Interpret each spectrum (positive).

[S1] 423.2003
m/z=107.0492 | y=39 | label=C7H7O+
m/z=131.0489 | y=43 | label=C9H7O+
m/z=137.0596 | y=31
m/z=151.0755 | y=39 | label=C9H11O2+
m/z=161.0596 | y=74 | label=C10H9O2+
m/z=163.0753 | y=159 | label=C10H11O2+
m/z=167.0701 | y=919 | label=C9H11O3+
m/z=168.0735 | y=53
m/z=181.0492 | y=37 | label=C9H9O4+
m/z=181.0855 | y=54 | label=C10H13O3+
m/z=187.0749 | y=31
m/z=193.0858 | y=192 | label=C11H13O3+
m/z=233.1168 | y=39 | label=C14H17O3+
m/z=290.1609 | y=448
m/z=291.1639 | y=114
m/z=355.1540 | y=32
m/z=405.1907 | y=87 | label=C22H29O7+ (H2O lost)
m/z=423.2000 | y=999 | label=C22H31O8+ precursor
Interpretation: Likely formula C22H30O8 ([M+H]+, ion C22H31O8+). This scan alone may not settle the call. Confidence 0.81. Retention 3.1 min.
Candidates for C22H30O8 [M+H]+, with the chance of each: 40% 5,5'-Dimethoxysecoisolariciresinol, COc1cc(CC(CO)C(CO)Cc2cc(OC)c(O)c(OC)c2)cc(OC)c1O; 3% COc1cc(CC(O)C(O)CC(O)CCc2cc(OC)c(O)c(OC)c2)ccc1O; 57% none of these

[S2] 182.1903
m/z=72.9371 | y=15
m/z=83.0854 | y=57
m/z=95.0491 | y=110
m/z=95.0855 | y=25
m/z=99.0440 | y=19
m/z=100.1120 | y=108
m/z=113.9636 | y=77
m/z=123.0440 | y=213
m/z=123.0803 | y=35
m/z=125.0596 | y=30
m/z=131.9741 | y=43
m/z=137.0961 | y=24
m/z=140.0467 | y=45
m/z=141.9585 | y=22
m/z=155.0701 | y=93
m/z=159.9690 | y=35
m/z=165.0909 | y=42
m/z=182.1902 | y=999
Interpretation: Ion formula probably C12H24N+. Retention 3.1 min.

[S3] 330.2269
m/z=70.0651 | y=348
m/z=95.0854 | y=289 | label=C7H11+
m/z=99.0440 | y=426 | label=C5H7O2+
m/z=116.0705 | y=262
m/z=127.0752 | y=362 | label=C7H11O2+
m/z=137.0596 | y=823 | label=C8H9O2+
m/z=137.0959 | y=237 | label=C9H13O+
m/z=151.0388 | y=309 | label=C8H7O3+
m/z=151.0752 | y=663 | label=C9H11O2+
m/z=155.1065 | y=969 | label=C9H15O2+
m/z=158.0923 | y=525
m/z=163.0751 | y=349 | label=C10H11O2+
m/z=175.1189 | y=842
m/z=181.0494 | y=375 | label=C9H9O4+
m/z=189.0910 | y=301
m/z=267.1587 | y=272 | label=C15H23O4+ (C2H9NO lost)
m/z=287.1275 | y=314
m/z=330.2222 | y=999
Interpretation: Ion formula probably C17H32NO5+. This scan alone may not settle the call. Confidence 0.77. Retention 3.2 min.

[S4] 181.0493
m/z=56.9650 | y=24
m/z=65.0387 | y=42 | label=C5H5+
m/z=67.0543 | y=20 | label=C5H7+
m/z=85.0284 | y=36 | label=C4H5O2+ (C5H4O2 lost)
m/z=93.0698 | y=19 | label=C7H9+ (C2O4 lost)
m/z=95.0491 | y=26 | label=C6H7O+ (C3H2O3 lost)
m/z=97.0648 | y=24 | label=C6H9O+ (C3O3 lost)
m/z=110.0362 | y=25 | label=C6H6O2+•
m/z=111.0441 | y=22 | label=C6H7O2+ (C3H2O2 lost)
m/z=121.0647 | y=18
m/z=121.1011 | y=40
m/z=125.0597 | y=27 | label=C7H9O2+ (C2O2 lost)
m/z=135.0804 | y=35
m/z=137.0598 | y=32 | label=C8H9O2+ (CO2 lost)
m/z=142.0260 | y=37 | label=C6H6O4+•
m/z=163.0752 | y=29
m/z=171.0650 | y=116
m/z=181.0493 | y=999 | label=C9H9O4+ precursor
Interpretation: Tentatively Syringic acid, COc1cc(C(=O)O)cc(OC)c1O (C9H10O5, [M+H-H2O]+). Confidence 0.55. Retention 3.0 min.
Candidates for C9H10O5 [M+H-H2O]+, with the chance of each: 55% Syringic acid, COc1cc(C(=O)O)cc(OC)c1O; 5% 3-Hydroxy-4,5-dimethoxybenzoic acid, COc1cc(C(=O)O)cc(O)c1OC; 40% none of these

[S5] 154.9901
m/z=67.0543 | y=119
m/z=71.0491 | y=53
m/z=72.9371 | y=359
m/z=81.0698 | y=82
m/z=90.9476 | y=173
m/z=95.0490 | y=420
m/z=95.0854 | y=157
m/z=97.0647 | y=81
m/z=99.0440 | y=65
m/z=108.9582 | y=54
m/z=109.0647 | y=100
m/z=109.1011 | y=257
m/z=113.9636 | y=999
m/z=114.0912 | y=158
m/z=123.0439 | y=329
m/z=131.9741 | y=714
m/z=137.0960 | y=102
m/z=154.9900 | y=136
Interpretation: Probably not a sample metabolite as such: iron adduct ion, FeC4H7N2O+. Confidence 0.89. Retention 3.1 min.

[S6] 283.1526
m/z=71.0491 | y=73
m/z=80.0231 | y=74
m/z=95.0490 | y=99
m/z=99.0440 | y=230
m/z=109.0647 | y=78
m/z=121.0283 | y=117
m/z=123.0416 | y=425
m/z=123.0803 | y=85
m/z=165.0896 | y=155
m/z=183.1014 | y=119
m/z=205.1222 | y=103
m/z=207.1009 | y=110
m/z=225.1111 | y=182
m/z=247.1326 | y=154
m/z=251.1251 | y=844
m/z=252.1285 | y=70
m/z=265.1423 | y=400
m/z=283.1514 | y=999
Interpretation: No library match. No formula scored well. Neutral losses: H2O to 265.1423, 2 H2O to 247.1326. By mass alone: 123.0803 C8H11O+, 109.0647 C7H9O+, 99.0440 C5H7O2+, 95.0490 C6H7O+, 71.0491 C4H7O+. Retention 3.1 min.

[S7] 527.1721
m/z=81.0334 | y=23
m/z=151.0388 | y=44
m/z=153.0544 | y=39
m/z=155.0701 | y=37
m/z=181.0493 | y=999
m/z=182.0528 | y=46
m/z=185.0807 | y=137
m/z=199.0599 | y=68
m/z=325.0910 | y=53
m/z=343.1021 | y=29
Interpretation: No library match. Tentative formulas, best first: C19H31N2O15+ (94% of fragment height). Retention 3.1 min.

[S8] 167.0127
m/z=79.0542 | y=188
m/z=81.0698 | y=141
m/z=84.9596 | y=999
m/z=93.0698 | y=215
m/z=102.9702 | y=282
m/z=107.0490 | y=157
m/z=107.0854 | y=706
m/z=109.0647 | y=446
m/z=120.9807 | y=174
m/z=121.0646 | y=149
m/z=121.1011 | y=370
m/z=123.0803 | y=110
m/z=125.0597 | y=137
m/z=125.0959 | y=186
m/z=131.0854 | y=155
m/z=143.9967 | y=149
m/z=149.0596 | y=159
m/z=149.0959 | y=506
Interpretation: Probably not a sample metabolite as such: calcium adduct ion, CaC5H7N2O2+. Confidence 0.54. Retention 3.1 min.

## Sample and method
Source given for the study: built environment
Acquired on: Q Exactive
Surface location: elevator_DoorClose
Material: metal surface swab
Method: C18 positive ESI Q Exactive Plus
Setting: office building
Extract: 50% ethanol
Data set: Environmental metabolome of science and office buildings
Tags: built environment
